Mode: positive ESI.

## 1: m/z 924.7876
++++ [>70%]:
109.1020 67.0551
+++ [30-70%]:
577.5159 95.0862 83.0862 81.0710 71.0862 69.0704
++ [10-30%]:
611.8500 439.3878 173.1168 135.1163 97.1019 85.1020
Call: Not annotated. Elutes at 2758 s. Collision energy 30.

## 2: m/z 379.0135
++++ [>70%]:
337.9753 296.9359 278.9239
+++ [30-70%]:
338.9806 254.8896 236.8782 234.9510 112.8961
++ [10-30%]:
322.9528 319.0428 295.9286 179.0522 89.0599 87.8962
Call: Reads as inorganic or metal-containing ion. Elutes at 2760 s. Collision energy 30.

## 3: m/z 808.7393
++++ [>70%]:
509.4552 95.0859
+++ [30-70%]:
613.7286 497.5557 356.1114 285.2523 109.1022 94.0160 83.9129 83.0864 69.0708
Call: Tentative composition C50H98NO6+. Elutes at 2760 s. Collision energy 30.

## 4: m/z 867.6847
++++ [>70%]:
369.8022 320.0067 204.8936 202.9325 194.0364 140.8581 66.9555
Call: Tentative composition C53H96KO6+. This ion alone may not settle the call. Much of the strong signal is not assigned to this ion. Elutes at 2761 s. Collision energy 30.

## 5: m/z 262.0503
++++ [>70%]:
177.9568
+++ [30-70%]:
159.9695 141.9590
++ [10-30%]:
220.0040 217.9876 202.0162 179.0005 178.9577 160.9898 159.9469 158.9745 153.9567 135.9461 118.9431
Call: Reads as inorganic or metal-containing ion. Elutes at 2761 s. Collision energy 30.

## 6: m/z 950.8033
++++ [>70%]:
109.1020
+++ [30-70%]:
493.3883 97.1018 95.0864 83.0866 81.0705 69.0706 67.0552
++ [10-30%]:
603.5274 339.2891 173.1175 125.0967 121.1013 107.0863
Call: No annotation. Elutes at 2762 s. Collision energy 30.

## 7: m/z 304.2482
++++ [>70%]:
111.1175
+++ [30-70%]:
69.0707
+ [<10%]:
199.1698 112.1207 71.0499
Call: [M+NH4]+ of C16H30O4, probably 2,2,4-Trimethyl-1,3-pentadienol diisobutyrate, CC(C)C(=O)OCC(C)(C)C(OC(=O)C(C)C)C(C)C. Likely class: Carboxylic acids and derivatives. Elutes at 2764 s. Collision energy 30.
Ranked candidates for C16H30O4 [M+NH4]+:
2,2,4-Trimethyl-1,3-pentadienol diisobutyrate, CC(C)C(=O)OCC(C)(C)C(OC(=O)C(C)C)C(C)C: 87%
(3-butanoyloxy-2,2,4-trimethylpentyl) butanoate, CCCC(=O)OCC(C)(C)C(OC(=O)CCC)C(C)C: 4%
something else: 9%
Assigned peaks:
69.0707 C5H9+
111.1175 C8H15+ loss of C8H19NO4
199.1698 C12H23O2+ loss of C4H11NO2

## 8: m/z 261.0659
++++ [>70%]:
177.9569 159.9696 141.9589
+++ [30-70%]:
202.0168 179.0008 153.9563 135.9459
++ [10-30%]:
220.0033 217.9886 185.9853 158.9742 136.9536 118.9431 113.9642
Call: Likely iron adduct ion: FeC9H19NO4+. Elutes at 2764 s. Collision energy 30.

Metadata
Organism listed for the study: Reticulitermes speratus
MS platform: Q Exactive
Run details: isolate: SMC_MT552; tissue: Soldier midgut content; organism: Reticulitermes speratus
